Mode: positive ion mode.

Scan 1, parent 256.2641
88.076 (5, C4H10NO+ (loss of C12H24)), 102.092 (11, C5H12NO+ (loss of C11H22)), 116.106 (7), 256.264 (100, precursor)
Result: Likely formula C16H33NO ([M+H]+, ion C16H34NO+). (p = 0.82). tR 8.3 min.
Structure candidates for C16H33NO [M+H]+, most likely first: N-tetradecylacetamide, CCCCCCCCCCCCCCNC(C)=O: 0.28; N-methylpentadecanamide, CCCCCCCCCCCCCCC(=O)NC: 0.09; Palmitamide, CCCCCCCCCCCCCCCC(N)=O: 0.08; N-ethyltetradecanamide, CCCCCCCCCCCCCC(=O)NCC: 0.04; none of these: 0.51

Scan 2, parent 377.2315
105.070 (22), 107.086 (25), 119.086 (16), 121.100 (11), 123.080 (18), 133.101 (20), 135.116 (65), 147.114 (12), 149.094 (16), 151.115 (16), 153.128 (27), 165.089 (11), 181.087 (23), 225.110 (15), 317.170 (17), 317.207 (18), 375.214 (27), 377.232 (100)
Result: Tentative composition C22H33O5+. tR 5.9 min.

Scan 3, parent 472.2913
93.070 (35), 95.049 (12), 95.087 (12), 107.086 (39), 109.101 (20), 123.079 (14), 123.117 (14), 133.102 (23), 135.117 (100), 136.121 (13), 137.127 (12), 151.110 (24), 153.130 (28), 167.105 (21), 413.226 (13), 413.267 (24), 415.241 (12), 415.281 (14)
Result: Fragments with one fitting formula: 109.101 C8H13+, 107.086 C8H11+, 93.070 C7H9+. No confident formula. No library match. tR 7.3 min.

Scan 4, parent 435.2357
107.085 (8, C8H11+), 133.100 (13), 153.125 (7), 167.108 (7, C10H15O2+), 207.100 (9, C10H16NaO3+), 223.094 (8, C10H16NaO4+), 224.095 (9), 225.108 (22), 259.131 (25, C14H20NaO3+ (loss of C8H16O4)), 317.172 (24, C17H26NaO4+ (loss of C5H10O3)), 319.152 (22, C16H24NaO5+ (loss of C6H12O2)), 373.198 (41, C20H30NaO5+ (loss of C2H6O2)), 374.207 (9), 375.214 (100, C20H32NaO5+ (loss of C2H4O2)), 376.217 (19), 377.230 (30), 433.224 (7), 435.235 (14, precursor)
Result: Likely formula C22H36O7 ([M+Na]+, ion C22H36NaO7+). (p = 0.74). tR 5.8 min.

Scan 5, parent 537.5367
281.295 (13, C18H37N2+), 282.279 (100, C18H36NO+), 283.282 (21), 284.286 (2), 299.306 (22, C18H39N2O+), 300.308 (4), 537.530 (3, precursor)
Result: [M+H]+ of C34H68N2O2; a weak lead is N-[2-(hexadecanoylamino)ethyl]hexadecanamide, CCCCCCCCCCCCCCCC(=O)NCCNC(=O)CCCCCCCCCCCCCCC or something close to it. Likely class: Fatty Acyls. (p = 0.68). tR 12.0 min.
Structure candidates for C34H68N2O2 [M+H]+, most likely first: N-[2-(hexadecanoylamino)ethyl]hexadecanamide, CCCCCCCCCCCCCCCC(=O)NCCNC(=O)CCCCCCCCCCCCCCC: 0.68; none of these: 0.32

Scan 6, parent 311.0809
92.049 (18, C6H6N+ (*c1ccc(N)cc1)), 108.044 (35, C6H6NO+), 109.047 (2), 110.060 (2), 125.058 (3), 127.049 (3), 141.053 (4), 154.061 (10, C6H8N3O2+ (*Nc1cc(OC)nc(OC)n1)), 155.068 (8), 156.011 (40, C6H6NO2S+ (*S(=O)(=O)c1ccc(N)cc1)), 156.077 (100, C6H10N3O2+ (*Nc1cc(OC)nc(OC)n1)), 157.014 (3), 157.079 (6), 173.058 (7), 218.022 (8, C6H8N3O4S+ (*S(=O)(=O)Nc1cc(OC)nc(OC)n1)), 230.079 (4), 245.103 (12, C12H13N4O2+ (loss of H2O2S)), 311.081 (22, precursor)
Result: Likely Sulfadimethoxine, COc1cc(NS(=O)(=O)c2ccc(N)cc2)nc(OC)n1 (C12H14N4O4S, [M+H]+). Likely class: Benzene and substituted derivatives. (p = 0.79). tR 4.4 min.
Structure candidates for C12H14N4O4S [M+H]+, most likely first: Sulfadimethoxine, COc1cc(NS(=O)(=O)c2ccc(N)cc2)nc(OC)n1: 0.79; sulphamoprine, COc1cc(OC)nc(NS(=O)(=O)c2ccc(N)cc2)n1: 0.09; Sulfadoxine, COc1ncnc(NS(=O)(=O)c2ccc(N)cc2)c1OC: 0.05; none of these: 0.07

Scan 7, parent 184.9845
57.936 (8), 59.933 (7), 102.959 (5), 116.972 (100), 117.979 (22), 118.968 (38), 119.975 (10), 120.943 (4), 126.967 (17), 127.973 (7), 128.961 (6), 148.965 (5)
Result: Reads as inorganic or metal-containing ion. (p = 0.80). tR 12.7 min.

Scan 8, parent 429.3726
136.087 (3), 137.096 (5, C9H13O+), 149.096 (11, C10H13O+), 163.112 (13, C11H15O+), 164.082 (13, C10H12O2+•), 165.091 (100, C10H13O2+), 166.095 (9), 173.096 (3), 175.109 (5), 177.091 (17, C11H13O2+), 187.111 (4), 191.106 (14, C12H15O2+), 205.123 (15, C13H17O2+), 206.127 (5), 219.138 (4, C14H19O2+), 233.152 (4), 401.344 (4), 429.369 (10, precursor)
Result: Likely formula C29H48O2 ([M+H]+, ion C29H49O2+). Likely class: Prenol lipids. (p = 0.74). tR 10.2 min.
Structure candidates for C29H48O2 [M+H]+, most likely first: C=C(C)CCCC(C)CCCC(C)CCCC1(C)CCc2c(C)c(O)c(C)c(C)c2O1: 0.30; C=C(C)C(CCC(C)CCCC(C)C)CCC1(C)CCc2c(C)c(O)c(C)c(C)c2O1: 0.03; none of these: 0.67

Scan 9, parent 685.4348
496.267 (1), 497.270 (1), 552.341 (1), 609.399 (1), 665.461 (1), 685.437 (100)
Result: Tentative composition C42H63NaO4P+. Another ion of the same compound would help confirm this. tR 11.8 min.

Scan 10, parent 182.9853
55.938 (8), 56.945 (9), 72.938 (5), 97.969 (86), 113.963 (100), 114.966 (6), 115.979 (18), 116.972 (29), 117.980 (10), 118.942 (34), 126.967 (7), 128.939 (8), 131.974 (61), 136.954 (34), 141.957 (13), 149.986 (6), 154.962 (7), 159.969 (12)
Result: Reads as inorganic or metal-containing ion. (p = 0.80). tR 13.3 min.

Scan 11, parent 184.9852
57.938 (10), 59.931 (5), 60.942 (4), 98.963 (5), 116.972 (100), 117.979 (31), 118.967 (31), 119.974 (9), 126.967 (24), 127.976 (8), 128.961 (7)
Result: Reads as inorganic or metal-containing ion. (p = 0.80). tR 11.6 min.

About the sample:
Source given for the study: food metagenome
MS platform: maXis
Preparation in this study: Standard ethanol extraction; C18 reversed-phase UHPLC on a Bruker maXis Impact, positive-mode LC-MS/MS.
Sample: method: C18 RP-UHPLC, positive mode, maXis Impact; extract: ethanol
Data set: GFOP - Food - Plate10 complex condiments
Keywords: Global FoodOmics, GFOP, food, complex, condiment, metabolome
MassIVE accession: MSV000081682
